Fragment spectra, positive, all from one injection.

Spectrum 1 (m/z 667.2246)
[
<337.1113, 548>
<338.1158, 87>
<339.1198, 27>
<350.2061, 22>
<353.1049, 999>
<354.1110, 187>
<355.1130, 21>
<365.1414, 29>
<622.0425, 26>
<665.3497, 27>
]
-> Candidate ion formulas, none certain: C31H39O16+ (score 0.43, explains 91%). It comes off at 5.2 min.

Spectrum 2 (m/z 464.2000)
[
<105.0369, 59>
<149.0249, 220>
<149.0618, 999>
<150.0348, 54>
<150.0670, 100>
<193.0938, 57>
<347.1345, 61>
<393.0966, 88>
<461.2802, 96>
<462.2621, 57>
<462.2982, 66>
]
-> Candidate ion formulas, none certain: C16H34NO14+ (score 0.11, explains 65%); C26H30N3O3S+ (score 0.11, explains 71%). It comes off at 5.2 min.

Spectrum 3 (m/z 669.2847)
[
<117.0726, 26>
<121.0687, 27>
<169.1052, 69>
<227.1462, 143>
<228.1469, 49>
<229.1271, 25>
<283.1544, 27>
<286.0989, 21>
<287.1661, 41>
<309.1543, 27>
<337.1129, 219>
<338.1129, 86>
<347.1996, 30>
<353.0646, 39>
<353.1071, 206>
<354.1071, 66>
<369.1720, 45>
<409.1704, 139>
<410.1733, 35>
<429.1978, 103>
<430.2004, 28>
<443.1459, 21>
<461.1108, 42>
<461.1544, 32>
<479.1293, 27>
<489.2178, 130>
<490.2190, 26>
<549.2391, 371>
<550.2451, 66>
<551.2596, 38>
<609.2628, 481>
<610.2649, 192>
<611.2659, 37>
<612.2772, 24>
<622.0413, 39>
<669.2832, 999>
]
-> Precursor loses C2H4O2 to 609.2628, C6H12O6 to 489.2178. It comes off at 5.3 min.

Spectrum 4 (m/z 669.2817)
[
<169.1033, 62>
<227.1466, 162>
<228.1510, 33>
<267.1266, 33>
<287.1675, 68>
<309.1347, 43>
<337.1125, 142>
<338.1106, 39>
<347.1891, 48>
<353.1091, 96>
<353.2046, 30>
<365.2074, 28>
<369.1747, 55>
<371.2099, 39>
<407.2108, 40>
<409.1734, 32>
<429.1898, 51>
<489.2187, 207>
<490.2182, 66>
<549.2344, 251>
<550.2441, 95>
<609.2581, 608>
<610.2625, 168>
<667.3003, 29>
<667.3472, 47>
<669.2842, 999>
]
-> Precursor loses C2H4O2 to 609.2581, C6H12O6 to 489.2187. It comes off at 5.4 min.

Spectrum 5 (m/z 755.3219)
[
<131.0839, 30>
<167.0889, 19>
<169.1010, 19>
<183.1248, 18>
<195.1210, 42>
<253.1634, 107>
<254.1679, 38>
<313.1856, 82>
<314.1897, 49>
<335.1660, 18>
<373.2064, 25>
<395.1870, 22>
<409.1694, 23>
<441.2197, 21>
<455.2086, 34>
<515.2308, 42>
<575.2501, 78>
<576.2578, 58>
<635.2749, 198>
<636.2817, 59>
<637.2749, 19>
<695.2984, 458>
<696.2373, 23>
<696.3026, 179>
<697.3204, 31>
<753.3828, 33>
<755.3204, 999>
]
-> Best ion formula, uncertain: C34H52NaO17+. Confidence 0.67. It comes off at 5.5 min.
Annotated peaks: 695.2984 = C34H47O15+ | 575.2501 = C28H40NaO11+ | 373.2064 = C15H33O10+ | 313.1856 = C13H29O8+ | 253.1634 = C11H25O6+ | 195.1210 = C8H19O5+

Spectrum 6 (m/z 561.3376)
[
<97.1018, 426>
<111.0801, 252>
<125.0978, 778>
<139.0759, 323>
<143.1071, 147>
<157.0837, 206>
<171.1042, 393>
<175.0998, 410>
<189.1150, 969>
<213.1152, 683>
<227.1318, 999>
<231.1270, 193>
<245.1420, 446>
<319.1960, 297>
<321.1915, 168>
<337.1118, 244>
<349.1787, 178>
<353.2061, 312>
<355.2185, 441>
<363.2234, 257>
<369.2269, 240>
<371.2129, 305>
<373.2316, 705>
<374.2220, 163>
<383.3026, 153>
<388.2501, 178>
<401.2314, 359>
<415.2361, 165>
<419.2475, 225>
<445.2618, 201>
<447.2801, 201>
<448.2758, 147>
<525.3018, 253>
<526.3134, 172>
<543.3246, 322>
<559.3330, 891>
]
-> Precursor loses H2O to 543.3246. Small ions: 97.1018 C7H13+. It comes off at 5.5 min.

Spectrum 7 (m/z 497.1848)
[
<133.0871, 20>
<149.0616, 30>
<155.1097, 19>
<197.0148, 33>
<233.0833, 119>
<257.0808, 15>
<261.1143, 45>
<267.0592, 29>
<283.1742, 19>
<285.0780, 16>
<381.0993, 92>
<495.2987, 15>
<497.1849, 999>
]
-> Ion C25H30NaO9+, likely [M+Na]+ of C25H30O9; structure open. Class: Benzene and substituted derivatives. A better scan would help confirm this. Confidence 0.82. It comes off at 5.6 min.
Annotated peaks: 497.1849 = C25H30NaO9+ (precursor) | 381.0993 = C19H18NaO7+ | 285.0780 = C16H13O5+ | 261.1143 = C15H17O4+ | 233.0833 = C13H13O4+ | 149.0616 = C9H9O2+ | 133.0871 = C6H13O3+

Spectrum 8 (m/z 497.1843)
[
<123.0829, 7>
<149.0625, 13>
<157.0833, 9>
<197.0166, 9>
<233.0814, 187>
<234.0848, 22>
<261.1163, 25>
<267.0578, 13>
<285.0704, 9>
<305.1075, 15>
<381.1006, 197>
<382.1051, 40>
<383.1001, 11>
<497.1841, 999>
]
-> Best ion formula, uncertain: C25H30NaO9+. A better scan would help confirm this. It comes off at 5.6 min.

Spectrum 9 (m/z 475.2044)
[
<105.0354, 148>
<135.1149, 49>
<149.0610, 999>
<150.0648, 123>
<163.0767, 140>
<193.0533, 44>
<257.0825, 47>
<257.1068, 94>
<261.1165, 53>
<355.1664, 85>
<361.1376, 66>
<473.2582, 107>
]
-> Unassigned. It comes off at 5.7 min.

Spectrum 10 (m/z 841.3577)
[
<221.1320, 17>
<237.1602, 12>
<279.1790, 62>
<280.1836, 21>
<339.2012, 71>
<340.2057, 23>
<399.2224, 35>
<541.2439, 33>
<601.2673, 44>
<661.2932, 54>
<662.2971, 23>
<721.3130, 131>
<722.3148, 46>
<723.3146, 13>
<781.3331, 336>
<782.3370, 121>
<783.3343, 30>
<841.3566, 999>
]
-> Precursor loses C2H4O2 to 781.3331, C6H12O6 to 661.2932. It comes off at 5.7 min.

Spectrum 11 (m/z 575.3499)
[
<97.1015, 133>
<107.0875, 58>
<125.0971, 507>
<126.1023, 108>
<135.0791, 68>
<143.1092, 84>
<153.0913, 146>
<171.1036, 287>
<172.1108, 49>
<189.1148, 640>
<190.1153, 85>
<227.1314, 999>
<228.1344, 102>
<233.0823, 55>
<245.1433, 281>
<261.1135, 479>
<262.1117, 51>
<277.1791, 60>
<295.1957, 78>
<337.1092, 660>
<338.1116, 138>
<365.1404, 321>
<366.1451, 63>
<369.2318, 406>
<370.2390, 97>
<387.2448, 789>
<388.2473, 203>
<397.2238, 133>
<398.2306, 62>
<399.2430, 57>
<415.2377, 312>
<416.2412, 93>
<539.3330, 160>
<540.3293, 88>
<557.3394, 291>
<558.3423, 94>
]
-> Composition C29H51O11+; not identified further. Much of the strong signal is not assigned to this ion. It comes off at 5.7 min.

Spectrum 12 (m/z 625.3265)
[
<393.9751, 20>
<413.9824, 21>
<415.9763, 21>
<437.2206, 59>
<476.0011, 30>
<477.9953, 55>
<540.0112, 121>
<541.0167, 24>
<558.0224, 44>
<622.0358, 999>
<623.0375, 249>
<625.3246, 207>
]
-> Best ion formula, uncertain: C30H50NaO12+. A better scan would help confirm this. Much of the strong signal is not assigned to this ion. It comes off at 5.8 min.

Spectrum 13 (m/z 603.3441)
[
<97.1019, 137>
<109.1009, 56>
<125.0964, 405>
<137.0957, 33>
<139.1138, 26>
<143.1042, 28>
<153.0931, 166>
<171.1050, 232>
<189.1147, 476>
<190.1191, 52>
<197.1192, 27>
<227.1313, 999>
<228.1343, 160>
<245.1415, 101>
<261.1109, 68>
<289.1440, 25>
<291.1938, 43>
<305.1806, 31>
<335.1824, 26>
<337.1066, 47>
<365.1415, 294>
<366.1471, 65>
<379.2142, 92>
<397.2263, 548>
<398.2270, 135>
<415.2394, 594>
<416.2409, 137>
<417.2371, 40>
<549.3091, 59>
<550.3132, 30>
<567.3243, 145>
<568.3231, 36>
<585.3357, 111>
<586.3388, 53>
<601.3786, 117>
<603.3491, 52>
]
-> Best ion formula, uncertain: C30H51O12+. It comes off at 5.8 min.

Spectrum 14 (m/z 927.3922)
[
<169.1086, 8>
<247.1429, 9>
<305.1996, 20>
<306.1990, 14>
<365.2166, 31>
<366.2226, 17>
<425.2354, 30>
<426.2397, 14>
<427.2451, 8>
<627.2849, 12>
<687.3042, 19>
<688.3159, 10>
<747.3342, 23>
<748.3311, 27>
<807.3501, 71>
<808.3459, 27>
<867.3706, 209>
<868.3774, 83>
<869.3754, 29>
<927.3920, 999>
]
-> Precursor loses C2H4O2 to 867.3706, C6H12O6 to 747.3342. It comes off at 5.9 min.

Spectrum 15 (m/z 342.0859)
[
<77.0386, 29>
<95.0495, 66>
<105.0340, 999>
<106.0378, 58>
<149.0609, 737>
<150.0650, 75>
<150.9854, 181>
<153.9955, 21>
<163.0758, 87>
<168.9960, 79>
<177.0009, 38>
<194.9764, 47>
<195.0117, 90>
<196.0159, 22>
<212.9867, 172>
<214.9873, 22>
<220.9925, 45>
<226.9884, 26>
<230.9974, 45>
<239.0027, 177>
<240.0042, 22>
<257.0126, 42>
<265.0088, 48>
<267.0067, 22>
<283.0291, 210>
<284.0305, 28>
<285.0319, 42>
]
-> Unknown. It comes off at 6.0 min.

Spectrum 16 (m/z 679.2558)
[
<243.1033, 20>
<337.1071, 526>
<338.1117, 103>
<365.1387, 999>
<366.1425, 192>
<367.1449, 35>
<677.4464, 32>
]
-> Ion C38H40NaO10+, likely [2M+Na]+ of C19H20O5; structure open. Another ion of the same compound would help confirm this. Confidence 0.72. It comes off at 6.2 min.

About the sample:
Organism or sample type: Homo sapiens
MS platform: maXis
Preparation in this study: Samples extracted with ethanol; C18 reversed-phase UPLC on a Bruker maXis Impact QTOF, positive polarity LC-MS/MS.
Clinical group: healthy late preterm infant
Method: C18 RP-UPLC maXis Impact positive mode
Material: skin swab
Keywords: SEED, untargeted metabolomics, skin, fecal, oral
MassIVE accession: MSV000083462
